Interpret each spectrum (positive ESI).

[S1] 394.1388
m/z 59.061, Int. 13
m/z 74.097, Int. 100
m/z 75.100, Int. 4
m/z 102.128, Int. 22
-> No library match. Ranked ion formulas (unconfirmed): C21H20N3O5+ (score 0.48, explains 83%). Low-mass fragments fit 102.128 C6H16N+, 74.097 C4H12N+, 59.061 C2H7N2+. Retention 0.7 min.

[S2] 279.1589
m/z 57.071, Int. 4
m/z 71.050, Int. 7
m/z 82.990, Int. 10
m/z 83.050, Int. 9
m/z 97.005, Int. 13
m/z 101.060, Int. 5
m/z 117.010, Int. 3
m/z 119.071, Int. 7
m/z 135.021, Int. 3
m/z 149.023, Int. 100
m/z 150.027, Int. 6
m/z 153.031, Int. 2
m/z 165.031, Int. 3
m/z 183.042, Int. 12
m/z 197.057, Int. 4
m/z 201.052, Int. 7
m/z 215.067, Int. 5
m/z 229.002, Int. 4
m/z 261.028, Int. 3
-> Likely formula C16H22O4 ([M+H]+, ion C16H23O4+). Class: Benzene and substituted derivatives. (p = 0.90). Retention 0.7 min.
Chance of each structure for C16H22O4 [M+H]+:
- Dibutyl phthalate, CCCCOC(=O)c1ccccc1C(=O)OCCCC 0.26
- Octyl hydrogen phthalate, CCCCCCCCOC(=O)c1ccccc1C(=O)O 0.11
- Diisobutyl phthalate, CC(C)COC(=O)c1ccccc1C(=O)OCC(C)C 0.09
- Butyl isobutyl phthalate, CCCCOC(=O)c1ccccc1C(=O)OCC(C)C 0.05
- something else 0.49
Peak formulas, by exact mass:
- 57.071 C4H9+
- 71.050 C4H7O+
- 83.050 C5H7O+
- 101.060 C5H9O2+
- 119.071 C5H11O3+
- 149.023 C8H5O3+

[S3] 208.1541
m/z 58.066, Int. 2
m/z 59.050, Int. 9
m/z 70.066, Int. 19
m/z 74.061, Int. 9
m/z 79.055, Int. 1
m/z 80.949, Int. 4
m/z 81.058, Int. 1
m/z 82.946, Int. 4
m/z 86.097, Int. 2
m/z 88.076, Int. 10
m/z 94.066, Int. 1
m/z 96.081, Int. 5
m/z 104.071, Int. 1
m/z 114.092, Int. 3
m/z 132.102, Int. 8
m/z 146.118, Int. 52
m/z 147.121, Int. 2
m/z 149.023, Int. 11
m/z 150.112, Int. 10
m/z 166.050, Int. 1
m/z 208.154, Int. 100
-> Likely formula C9H21NO4 ([M+H]+, ion C9H22NO4+). (p = 0.81). Retention 0.7 min.
Peak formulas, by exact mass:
- 59.050 C3H7O+
- 70.066 C4H8N+
- 74.061 C3H8NO+
- 88.076 C4H10NO+
- 96.081 C6H10N+
- 114.092 C6H12NO+ (C3H10O3 lost)
- 132.102 C6H14NO2+ (C3H8O2 lost)
- 146.118 C7H16NO2+ (C2H6O2 lost)
- 150.112 C6H16NO3+ (C3H6O lost)
- 208.154 precursor

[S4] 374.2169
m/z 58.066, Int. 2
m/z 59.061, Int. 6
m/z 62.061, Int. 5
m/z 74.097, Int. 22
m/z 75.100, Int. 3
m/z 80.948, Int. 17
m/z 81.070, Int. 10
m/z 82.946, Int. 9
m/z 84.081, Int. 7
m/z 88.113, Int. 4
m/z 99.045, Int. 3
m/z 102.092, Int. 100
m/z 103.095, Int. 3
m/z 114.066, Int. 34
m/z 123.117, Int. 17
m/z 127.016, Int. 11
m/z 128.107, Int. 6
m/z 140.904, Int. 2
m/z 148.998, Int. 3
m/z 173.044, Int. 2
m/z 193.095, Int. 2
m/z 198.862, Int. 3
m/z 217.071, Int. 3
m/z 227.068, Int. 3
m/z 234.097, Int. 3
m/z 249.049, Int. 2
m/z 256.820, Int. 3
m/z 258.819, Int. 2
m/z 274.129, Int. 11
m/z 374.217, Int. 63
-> Likely formula C18H31NO7 ([M+H]+, ion C18H32NO7+). (p = 0.74). Retention 0.7 min.
Peak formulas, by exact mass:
- 62.061 C2H8NO+
- 74.097 C4H12N+
- 81.070 C6H9+
- 84.081 C5H10N+
- 102.092 C5H12NO+
- 123.117 C9H15+
- 128.107 C7H14NO+
- 274.129 C12H20NO6+
- 374.217 precursor

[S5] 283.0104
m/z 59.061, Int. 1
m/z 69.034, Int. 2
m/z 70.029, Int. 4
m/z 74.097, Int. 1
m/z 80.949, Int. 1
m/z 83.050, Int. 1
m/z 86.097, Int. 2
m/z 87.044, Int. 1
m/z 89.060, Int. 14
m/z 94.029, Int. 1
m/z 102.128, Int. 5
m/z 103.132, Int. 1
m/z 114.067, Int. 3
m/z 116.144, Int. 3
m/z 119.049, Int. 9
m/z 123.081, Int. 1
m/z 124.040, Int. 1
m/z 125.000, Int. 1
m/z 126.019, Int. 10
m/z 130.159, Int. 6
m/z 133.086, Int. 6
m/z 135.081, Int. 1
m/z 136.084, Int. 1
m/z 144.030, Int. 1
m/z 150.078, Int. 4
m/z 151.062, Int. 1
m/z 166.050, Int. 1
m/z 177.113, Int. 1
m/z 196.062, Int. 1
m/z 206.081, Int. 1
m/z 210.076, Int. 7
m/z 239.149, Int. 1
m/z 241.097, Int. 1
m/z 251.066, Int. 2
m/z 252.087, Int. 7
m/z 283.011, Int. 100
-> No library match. Formula: undetermined. Low-mass fragments fit 126.019 C5H4NO3+, 89.060 C4H9O2+, 70.029 C3H4NO+. Retention 0.7 min.

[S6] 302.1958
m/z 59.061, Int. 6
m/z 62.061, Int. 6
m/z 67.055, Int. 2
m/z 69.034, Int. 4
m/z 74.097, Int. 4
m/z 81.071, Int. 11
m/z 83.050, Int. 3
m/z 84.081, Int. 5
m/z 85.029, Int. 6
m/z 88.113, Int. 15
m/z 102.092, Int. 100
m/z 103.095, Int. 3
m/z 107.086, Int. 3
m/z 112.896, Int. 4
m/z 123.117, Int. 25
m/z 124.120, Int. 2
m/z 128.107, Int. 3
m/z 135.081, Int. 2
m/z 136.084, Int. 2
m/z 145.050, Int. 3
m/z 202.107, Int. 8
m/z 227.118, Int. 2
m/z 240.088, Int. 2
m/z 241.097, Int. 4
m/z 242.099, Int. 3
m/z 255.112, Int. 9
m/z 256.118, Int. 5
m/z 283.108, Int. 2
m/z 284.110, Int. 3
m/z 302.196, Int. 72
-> Tentatively CC1(C)CC(OC(=O)CCC(=O)O)CC(C)(C)N1CCO (C15H27NO5, [M+H]+). (p = 0.60). Retention 0.7 min.
Chance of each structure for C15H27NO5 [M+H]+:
- CC1(C)CC(OC(=O)CCC(=O)O)CC(C)(C)N1CCO 0.60
- CC1(C)CC(O)CC(C)(C)N1CCOC(=O)CCC(=O)O 0.05
- CCON1C(C)(C)CC(OC(=O)CCC(=O)O)CC1(C)C 0.04
- CC(O)N1C(C)(C)CC(OC(=O)CCC(=O)O)CC1(C)C 0.03
- something else 0.28
Peak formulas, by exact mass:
- 62.061 C2H8NO+
- 69.034 C4H5O+
- 81.071 C6H9+
- 84.081 C5H10N+
- 85.029 C4H5O2+
- 88.113 C5H14N+
- 102.092 C5H12NO+
- 123.117 C9H15+
- 202.107 C9H16NO4+
- 302.196 precursor

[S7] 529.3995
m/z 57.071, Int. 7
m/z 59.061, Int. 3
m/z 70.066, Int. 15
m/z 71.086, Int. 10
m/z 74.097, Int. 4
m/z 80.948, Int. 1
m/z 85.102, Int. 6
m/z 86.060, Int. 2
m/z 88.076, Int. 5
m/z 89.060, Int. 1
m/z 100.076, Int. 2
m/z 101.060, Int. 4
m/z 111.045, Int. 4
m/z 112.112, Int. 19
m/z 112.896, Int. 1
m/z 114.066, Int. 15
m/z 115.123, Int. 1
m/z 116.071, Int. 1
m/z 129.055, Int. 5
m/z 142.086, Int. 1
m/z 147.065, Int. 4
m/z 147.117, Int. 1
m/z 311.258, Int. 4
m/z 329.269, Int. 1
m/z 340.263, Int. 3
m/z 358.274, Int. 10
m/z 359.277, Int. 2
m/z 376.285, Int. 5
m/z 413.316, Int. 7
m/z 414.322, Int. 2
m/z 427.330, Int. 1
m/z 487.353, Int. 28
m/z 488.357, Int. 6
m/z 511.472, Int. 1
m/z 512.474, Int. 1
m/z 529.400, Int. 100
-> Likely formula C32H53N2O4 ([M]+, ion C32H53N2O4+). (p = 0.97). Retention 0.7 min.
Chance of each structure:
- Rocuronium, C=CC[N+]1(C2CC3C4CCC5CC(O)C(N6CCOCC6)CC5(C)C4CCC3(C)C2OC(C)=O)CCCC1 as [M]+ 0.30
- C=CC[N+]1(C2CC3C4CCC5CC(OC(C)=O)C(N6CCOCC6)CC5(C)C4CCC3(C)C2O)CCCC1 as [M]+ 0.27
- C=CC[N+]1(C2(N3CCOCC3)CC3(C)C(CCC4C3CCC3(C)C(OC(C)=O)CCC43)CC2O)CCCC1 as [M]+ 0.05
- C=CCC1CCCN1C1CC2C3CCC4CC(O)C(N5CCOCC5)CC4(C)C3CCC2(C)C1OC(C)=O as [M+H]+ 0.04
- something else 0.34
Peak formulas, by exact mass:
- 57.071 C4H9+
- 59.061 C2H7N2+
- 70.066 C4H8N+
- 71.086 C5H11+
- 74.097 C4H12N+
- 85.102 C6H13+
- 86.060 C4H8NO+
- 88.076 C4H10NO+
- 100.076 C5H10NO+
- 101.060 C5H9O2+
- 111.045 C6H7O2+
- 112.112 C7H14N+
- 129.055 C6H9O3+
- 147.065 C6H11O4+
- 311.258 C19H35O3+
- 340.263 C23H34NO+
- 358.274 C23H36NO2+
- 376.285 C23H38NO3+
- 413.316 C26H41N2O2+
- 487.353 C29H47N2O4+ (C3H6 lost)
- 529.400 precursor

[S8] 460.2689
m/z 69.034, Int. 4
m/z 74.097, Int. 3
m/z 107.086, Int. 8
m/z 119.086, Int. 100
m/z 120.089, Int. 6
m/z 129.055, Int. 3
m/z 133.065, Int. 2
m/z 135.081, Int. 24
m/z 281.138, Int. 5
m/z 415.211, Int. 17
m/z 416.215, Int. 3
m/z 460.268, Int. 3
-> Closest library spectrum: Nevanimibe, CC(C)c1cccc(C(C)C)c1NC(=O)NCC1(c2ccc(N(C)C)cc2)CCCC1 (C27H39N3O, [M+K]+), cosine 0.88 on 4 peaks; too weak to name it. Ranked ion formulas (unconfirmed): C26H38NO6+ (score 0.54, explains 86%). If C26H38NO6+: peaks explained: 415.211 C24H31O6+, 281.138 C15H21O5+, 135.081 C9H11O+, 119.086 C9H11+, 107.086 C8H11+, 69.034 C4H5O+. Precursor loses C2H7N to 415.211. Retention 0.7 min.

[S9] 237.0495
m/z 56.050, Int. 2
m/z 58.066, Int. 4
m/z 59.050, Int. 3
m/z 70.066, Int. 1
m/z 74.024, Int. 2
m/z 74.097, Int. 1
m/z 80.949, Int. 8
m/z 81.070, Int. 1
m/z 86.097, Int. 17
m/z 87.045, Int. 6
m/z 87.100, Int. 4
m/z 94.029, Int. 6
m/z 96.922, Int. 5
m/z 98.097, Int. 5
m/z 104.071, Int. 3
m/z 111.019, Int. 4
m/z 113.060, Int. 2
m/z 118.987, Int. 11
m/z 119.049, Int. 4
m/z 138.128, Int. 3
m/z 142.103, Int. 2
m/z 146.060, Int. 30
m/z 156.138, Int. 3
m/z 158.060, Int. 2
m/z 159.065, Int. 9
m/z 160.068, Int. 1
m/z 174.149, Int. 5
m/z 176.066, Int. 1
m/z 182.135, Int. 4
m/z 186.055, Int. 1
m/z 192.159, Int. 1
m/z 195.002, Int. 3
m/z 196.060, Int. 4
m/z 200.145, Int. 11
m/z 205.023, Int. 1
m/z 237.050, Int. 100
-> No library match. Formula: undetermined. Low-mass fragments fit 87.045 C4H7O2+, 74.024 C2H4NO2+, 59.050 C3H7O+, 58.066 C3H8N+, 56.050 C3H6N+. Retention 0.7 min.

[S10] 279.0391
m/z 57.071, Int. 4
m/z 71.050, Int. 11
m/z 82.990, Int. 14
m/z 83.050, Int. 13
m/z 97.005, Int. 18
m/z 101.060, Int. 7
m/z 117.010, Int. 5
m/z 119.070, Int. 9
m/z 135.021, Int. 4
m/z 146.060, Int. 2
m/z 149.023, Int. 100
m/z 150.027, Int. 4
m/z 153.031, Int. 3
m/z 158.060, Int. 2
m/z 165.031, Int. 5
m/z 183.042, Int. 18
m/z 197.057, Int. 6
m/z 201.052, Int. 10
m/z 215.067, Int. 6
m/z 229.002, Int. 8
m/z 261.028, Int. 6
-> Ion formula probably C6H17O8P2+. Much of the strong signal is not assigned to this ion. Retention 0.7 min.

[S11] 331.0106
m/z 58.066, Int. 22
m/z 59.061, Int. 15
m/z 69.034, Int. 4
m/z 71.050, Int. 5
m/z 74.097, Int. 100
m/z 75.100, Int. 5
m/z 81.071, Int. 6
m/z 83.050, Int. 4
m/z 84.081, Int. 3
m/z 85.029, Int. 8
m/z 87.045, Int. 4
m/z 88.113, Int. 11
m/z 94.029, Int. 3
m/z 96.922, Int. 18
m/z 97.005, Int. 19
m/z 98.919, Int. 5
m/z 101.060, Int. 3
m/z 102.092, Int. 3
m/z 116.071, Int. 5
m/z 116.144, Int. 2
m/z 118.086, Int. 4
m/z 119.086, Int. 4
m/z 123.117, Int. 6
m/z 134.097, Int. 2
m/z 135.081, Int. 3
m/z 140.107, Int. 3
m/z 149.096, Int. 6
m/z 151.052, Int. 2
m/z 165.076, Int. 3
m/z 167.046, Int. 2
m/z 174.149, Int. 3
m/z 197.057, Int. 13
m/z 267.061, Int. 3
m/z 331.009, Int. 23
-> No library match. Formula: undetermined. Low-mass fragments fit 123.117 C9H15+, 88.113 C5H14N+, 85.029 C4H5O2+, 81.071 C6H9+, 74.097 C4H12N+, 59.061 C2H7N2+, 58.066 C3H8N+. Retention 0.7 min.

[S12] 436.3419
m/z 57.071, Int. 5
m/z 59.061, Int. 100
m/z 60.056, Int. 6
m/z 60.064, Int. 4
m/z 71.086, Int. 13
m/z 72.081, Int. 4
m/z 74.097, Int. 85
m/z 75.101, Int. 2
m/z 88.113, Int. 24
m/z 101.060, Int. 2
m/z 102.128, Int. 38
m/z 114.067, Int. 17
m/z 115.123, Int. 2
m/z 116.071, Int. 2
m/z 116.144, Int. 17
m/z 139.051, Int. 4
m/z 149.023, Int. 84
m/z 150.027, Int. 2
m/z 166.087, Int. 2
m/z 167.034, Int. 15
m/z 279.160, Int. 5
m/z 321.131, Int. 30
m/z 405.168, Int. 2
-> Ion formula probably C26H46NO4+. (p = 0.66). Retention 0.7 min.
Peak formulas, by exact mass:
- 57.071 C4H9+
- 71.086 C5H11+
- 149.023 C8H5O3+
- 167.034 C8H7O4+
- 279.160 C16H23O4+

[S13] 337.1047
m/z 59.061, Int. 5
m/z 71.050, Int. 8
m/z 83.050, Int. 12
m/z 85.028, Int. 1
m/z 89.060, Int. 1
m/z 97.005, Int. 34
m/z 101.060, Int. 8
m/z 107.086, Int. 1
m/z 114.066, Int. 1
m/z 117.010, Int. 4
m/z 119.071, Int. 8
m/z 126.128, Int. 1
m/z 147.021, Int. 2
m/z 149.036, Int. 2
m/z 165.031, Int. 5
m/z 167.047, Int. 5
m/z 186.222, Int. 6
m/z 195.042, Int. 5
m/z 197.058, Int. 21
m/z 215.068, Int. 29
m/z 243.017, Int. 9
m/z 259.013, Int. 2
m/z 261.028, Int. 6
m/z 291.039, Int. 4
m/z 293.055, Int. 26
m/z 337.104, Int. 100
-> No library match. Formula: undetermined. Low-mass fragments fit 119.071 C5H11O3+, 83.050 C5H7O+, 71.050 C4H7O+, 59.061 C2H7N2+. Retention 0.7 min.

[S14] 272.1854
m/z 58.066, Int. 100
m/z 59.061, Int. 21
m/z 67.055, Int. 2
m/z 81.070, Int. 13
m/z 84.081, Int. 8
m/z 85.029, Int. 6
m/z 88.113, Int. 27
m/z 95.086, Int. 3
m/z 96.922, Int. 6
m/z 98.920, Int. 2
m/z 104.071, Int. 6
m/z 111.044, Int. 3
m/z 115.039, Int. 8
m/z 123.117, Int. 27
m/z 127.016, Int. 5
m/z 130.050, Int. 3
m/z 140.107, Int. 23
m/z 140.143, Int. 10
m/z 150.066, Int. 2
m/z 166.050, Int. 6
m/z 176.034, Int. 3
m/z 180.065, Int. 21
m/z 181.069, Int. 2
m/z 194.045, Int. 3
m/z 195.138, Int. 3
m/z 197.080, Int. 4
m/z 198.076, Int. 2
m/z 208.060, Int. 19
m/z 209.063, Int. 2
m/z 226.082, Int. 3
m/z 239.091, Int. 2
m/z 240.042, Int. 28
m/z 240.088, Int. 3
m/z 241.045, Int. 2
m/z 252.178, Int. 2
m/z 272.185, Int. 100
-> Likely formula C14H25NO4 ([M+H]+, ion C14H26NO4+). (p = 0.81). Retention 0.8 min.
Chance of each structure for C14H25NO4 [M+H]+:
- COC(=O)CCC(=O)OC1CC(C)(C)NC(C)(C)C1 0.19
- CC1(C)CC(OC(=O)CCCC(=O)O)CC(C)(C)N1 0.09
- CC(CC(=O)OC1CC(C)(C)NC(C)(C)C1)C(=O)O 0.03
- something else 0.69
Peak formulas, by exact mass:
- 58.066 C3H8N+
- 81.070 C6H9+
- 84.081 C5H10N+
- 85.029 C4H5O2+
- 88.113 C5H14N+
- 104.071 C4H10NO2+
- 115.039 C5H7O3+
- 123.117 C9H15+
- 140.107 C8H14NO+
- 140.143 C9H18N+
- 272.185 precursor

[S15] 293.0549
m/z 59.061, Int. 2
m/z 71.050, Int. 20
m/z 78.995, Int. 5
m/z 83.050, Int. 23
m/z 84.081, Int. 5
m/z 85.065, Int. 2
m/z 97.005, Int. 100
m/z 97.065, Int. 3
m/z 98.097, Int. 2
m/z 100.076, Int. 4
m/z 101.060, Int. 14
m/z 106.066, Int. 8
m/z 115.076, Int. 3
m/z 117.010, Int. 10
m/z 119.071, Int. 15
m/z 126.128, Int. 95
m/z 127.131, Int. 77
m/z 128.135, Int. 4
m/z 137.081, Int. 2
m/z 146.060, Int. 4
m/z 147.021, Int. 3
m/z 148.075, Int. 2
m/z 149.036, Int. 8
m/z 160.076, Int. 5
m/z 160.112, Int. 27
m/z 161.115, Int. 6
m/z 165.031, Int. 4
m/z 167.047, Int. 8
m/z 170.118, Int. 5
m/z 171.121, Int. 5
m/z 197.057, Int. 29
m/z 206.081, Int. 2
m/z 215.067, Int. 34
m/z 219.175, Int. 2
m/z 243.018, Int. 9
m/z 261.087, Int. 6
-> Ion formula probably C7H19O8P2+. Retention 0.8 min.

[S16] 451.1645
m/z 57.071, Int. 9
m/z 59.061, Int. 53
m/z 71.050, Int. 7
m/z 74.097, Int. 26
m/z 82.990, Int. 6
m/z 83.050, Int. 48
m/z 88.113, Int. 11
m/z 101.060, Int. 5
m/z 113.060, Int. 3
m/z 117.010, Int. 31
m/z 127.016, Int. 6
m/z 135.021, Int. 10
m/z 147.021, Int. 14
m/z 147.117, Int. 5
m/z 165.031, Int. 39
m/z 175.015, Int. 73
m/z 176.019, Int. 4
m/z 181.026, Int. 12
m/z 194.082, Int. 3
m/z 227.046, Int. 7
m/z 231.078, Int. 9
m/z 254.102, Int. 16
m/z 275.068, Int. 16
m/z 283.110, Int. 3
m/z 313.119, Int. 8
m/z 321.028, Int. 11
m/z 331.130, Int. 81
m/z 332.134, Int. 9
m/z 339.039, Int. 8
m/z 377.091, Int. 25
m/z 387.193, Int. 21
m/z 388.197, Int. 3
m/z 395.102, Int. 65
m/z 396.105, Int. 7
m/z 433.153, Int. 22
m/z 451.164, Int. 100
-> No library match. Ranked ion formulas (unconfirmed): C21H28N2O7P+ (score 0.13, explains 100%). Precursor loses C4H8 to 395.102. Low-mass fragments fit 147.117 C11H15+, 88.113 C5H14N+, 74.097 C4H12N+, 71.050 C4H7O+, 59.061 C2H7N2+, 57.071 C4H9+. Retention 0.8 min.

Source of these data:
Organism: Homo sapiens
Extract: chloroform/methanol (2:1)
Material: plasma
Title: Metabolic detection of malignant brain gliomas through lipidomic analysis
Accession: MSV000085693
